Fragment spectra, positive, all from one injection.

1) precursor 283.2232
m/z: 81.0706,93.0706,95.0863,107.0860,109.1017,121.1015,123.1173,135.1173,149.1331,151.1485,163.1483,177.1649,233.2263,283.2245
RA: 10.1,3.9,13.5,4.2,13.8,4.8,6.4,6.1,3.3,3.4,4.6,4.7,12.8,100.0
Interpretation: Best ion formula, uncertain: C15H32NaO3+. Another ion of the same compound would help confirm this. Confidence 0.75. Elutes at 6.7 min.
Peak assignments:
283.2245 C15H32NaO3+ (precursor)
177.1649 C13H21+
163.1483 C12H19+
151.1485 C11H19+
149.1331 C11H17+
135.1173 C10H15+
123.1173 C9H15+
121.1015 C9H13+
109.1017 C8H13+
107.0860 C8H11+
95.0863 C7H11+
93.0706 C7H9+
81.0706 C6H9+

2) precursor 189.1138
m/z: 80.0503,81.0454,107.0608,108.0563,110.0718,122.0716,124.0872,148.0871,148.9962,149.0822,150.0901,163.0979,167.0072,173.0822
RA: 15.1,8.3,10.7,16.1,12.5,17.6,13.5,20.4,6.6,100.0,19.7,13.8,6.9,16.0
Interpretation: Ion C10H13N4+, likely [M+H]+ of C10H12N4; structure open. Confidence 0.84. Elutes at 12.0 min.
Peak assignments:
173.0822 C9H9N4+
163.0979 C8H11N4+
150.0901 C7H10N4+•
149.0822 C7H9N4+
148.0871 C8H10N3+
124.0872 C6H10N3+
122.0716 C6H8N3+
110.0718 C5H8N3+
108.0563 C5H6N3+
107.0608 C6H7N2+
81.0454 C4H5N2+
80.0503 C5H6N+

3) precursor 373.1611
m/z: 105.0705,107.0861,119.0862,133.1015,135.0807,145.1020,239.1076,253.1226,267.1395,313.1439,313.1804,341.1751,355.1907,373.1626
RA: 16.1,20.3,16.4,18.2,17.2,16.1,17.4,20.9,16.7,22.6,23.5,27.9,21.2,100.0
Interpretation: Ion C19H26NaO6+, likely [M+Na]+ of C19H26O6; structure open. Another ion of the same compound would help confirm this. Confidence 0.79. Elutes at 5.1 min.
Peak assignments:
373.1626 C19H26NaO6+ (precursor)
313.1439 C19H21O4+
267.1395 C18H19O2+
253.1226 C17H17O2+
239.1076 C16H15O2+
145.1020 C11H13+
135.0807 C9H11O+
133.1015 C10H13+
119.0862 C9H11+
107.0861 C8H11+
105.0705 C8H9+

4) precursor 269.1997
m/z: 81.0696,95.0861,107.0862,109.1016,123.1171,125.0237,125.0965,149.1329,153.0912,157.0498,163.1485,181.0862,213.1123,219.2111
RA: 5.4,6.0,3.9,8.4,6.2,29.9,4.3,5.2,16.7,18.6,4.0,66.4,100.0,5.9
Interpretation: Fragments with one fitting formula: 149.1329 C11H17+, 123.1171 C9H15+, 109.1016 C8H13+, 95.0861 C7H11+, 81.0696 C6H9+. Elutes at 5.9 min.

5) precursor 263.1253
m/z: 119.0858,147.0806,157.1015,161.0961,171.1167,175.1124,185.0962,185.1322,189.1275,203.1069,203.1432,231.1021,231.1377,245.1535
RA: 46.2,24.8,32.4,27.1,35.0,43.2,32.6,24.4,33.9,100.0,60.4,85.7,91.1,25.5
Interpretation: Best ion formula, uncertain: C10H19N2O6+. The call may need more than this one scan. Much of the strong signal is not assigned to this ion. Elutes at 5.1 min.

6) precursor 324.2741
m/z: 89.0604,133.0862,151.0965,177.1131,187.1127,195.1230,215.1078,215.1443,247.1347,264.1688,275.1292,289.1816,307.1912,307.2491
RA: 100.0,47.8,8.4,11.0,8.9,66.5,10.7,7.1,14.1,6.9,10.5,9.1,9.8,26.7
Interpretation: Neutral losses: NH3 to 307.2491. Fragments with one fitting formula: 89.0604 C4H9O2+. Elutes at 5.2 min.

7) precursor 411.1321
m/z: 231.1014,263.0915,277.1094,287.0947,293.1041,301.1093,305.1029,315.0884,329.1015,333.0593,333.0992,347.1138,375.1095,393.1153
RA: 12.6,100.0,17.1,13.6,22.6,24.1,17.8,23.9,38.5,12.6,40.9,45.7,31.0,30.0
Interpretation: No annotation. Elutes at 3.2 min.

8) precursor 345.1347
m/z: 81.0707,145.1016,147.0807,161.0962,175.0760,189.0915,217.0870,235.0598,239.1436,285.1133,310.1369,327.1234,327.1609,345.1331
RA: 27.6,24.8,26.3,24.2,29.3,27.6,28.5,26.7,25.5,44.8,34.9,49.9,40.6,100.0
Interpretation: Best ion formula, uncertain: C19H21O6+. Another ion of the same compound would help confirm this. Confidence 0.60. Elutes at 3.9 min.
Peak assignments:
345.1331 C19H21O6+ (precursor)
327.1234 C19H19O5+
285.1133 C17H17O4+
239.1436 C17H19O+
235.0598 C12H11O5+
217.0870 C13H13O3+
189.0915 C12H13O2+
175.0760 C11H11O2+
161.0962 C11H13O+
147.0807 C10H11O+
145.1016 C11H13+
81.0707 C6H9+

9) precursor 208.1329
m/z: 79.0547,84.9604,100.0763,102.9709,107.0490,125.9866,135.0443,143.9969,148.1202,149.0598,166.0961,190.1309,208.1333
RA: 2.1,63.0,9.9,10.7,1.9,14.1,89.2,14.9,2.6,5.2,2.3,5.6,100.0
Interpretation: The ion is C12H18NO2+. Elutes at 4.5 min.

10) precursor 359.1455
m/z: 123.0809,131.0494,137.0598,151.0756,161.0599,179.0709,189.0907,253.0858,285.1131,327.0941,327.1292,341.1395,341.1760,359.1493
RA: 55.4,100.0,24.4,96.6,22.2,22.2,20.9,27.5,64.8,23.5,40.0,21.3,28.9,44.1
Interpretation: Best ion formula, uncertain: C18H24NaO6+. Another ion of the same compound would help confirm this. Confidence 0.76. Elutes at 4.5 min.
Peak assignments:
359.1493 C18H24NaO6+ (precursor)
285.1131 C17H17O4+
189.0907 C12H13O2+
179.0709 C10H11O3+
161.0599 C10H9O2+
151.0756 C9H11O2+
137.0598 C8H9O2+
131.0494 C9H7O+
123.0809 C8H11O+

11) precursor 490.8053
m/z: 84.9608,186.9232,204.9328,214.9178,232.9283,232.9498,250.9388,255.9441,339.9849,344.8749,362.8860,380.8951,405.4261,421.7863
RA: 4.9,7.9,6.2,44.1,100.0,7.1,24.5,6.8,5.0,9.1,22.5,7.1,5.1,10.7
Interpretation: Reads as inorganic or metal-containing ion. Confidence 0.80. Elutes at 14.1 min.

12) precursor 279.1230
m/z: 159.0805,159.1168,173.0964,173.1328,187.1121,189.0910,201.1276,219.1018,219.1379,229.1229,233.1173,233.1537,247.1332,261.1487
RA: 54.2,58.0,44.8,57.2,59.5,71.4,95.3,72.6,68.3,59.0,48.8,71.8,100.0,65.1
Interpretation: The ion is C15H19O5+. Confidence 1.00. Elutes at 4.6 min.
Peak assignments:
233.1173 C14H17O3+
219.1018 C13H15O3+
201.1276 C14H17O+
189.0910 C12H13O2+
187.1121 C13H15O+
173.1328 C13H17+
173.0964 C12H13O+
159.1168 C12H15+
159.0805 C11H11O+

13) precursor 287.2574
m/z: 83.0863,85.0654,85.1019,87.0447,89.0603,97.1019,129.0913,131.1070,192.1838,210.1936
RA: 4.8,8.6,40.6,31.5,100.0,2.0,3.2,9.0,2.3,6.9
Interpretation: Ion C17H35O3+, likely [M+H]+ of C17H34O3; structure open. Confidence 0.73. Elutes at 6.6 min.
Peak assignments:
131.1070 C7H15O2+
87.0447 C4H7O2+
85.1019 C6H13+
85.0654 C5H9O+
83.0863 C6H11+
Structure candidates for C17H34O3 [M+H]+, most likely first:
1-[2-(2-prop-2-enoxyethoxy)ethoxy]decane, C=CCOCCOCCOCCCCCCCCCC 44%
other 56%

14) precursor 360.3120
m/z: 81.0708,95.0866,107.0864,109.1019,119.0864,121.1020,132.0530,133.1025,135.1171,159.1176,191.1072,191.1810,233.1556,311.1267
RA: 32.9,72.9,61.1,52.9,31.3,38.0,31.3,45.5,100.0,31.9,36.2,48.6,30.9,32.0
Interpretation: Candidate ion formulas, none certain: C20H42NO4+, score 0.62. If C20H42NO4+: peaks explained: 191.1810 C14H23+, 159.1176 C12H15+, 135.1171 C10H15+, 133.1025 C10H13+, 121.1020 C9H13+, 119.0864 C9H11+, 109.1019 C8H13+, 107.0864 C8H11+, 95.0866 C7H11+, 81.0708 C6H9+. Elutes at 5.3 min.

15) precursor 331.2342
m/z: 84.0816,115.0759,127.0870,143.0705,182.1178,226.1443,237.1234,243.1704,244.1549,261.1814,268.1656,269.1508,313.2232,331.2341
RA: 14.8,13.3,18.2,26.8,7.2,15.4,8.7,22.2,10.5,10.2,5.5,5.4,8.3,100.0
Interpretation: Candidate ion formulas, none certain: C15H31N4O4+, score 0.84. If right, neutral C15H30N4O4, [M+H]+. If C15H31N4O4+: peaks explained: 313.2232 C15H29N4O3+, 268.1656 C13H22N3O3+, 261.1814 C12H25N2O4+, 244.1549 C12H22NO4+, 243.1704 C12H23N2O3+, 226.1443 C12H20NO3+, 182.1178 C10H16NO2+, 143.0705 C7H11O3+, 127.0870 C6H11N2O+, 115.0759 C6H11O2+, 84.0816 C5H10N+. Elutes at 2.8 min.

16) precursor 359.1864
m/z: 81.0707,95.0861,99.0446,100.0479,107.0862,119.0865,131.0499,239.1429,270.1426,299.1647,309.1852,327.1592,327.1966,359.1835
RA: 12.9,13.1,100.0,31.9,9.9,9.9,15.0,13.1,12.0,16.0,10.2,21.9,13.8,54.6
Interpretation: Fragments with one fitting formula: 119.0865 C9H11+, 107.0862 C8H11+, 99.0446 C5H7O2+, 95.0861 C7H11+, 81.0707 C6H9+. Elutes at 5.5 min.

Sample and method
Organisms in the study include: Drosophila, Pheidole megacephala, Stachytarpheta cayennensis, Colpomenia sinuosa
Acquired on: Q Exactive
This injection: latitude and longitude as deposited: 21.62 N, 158.01 W; extract: methanol (100%); material: seawater dissolved organic matter; method: C18 reverse phase, positive mode, Q Exactive
Data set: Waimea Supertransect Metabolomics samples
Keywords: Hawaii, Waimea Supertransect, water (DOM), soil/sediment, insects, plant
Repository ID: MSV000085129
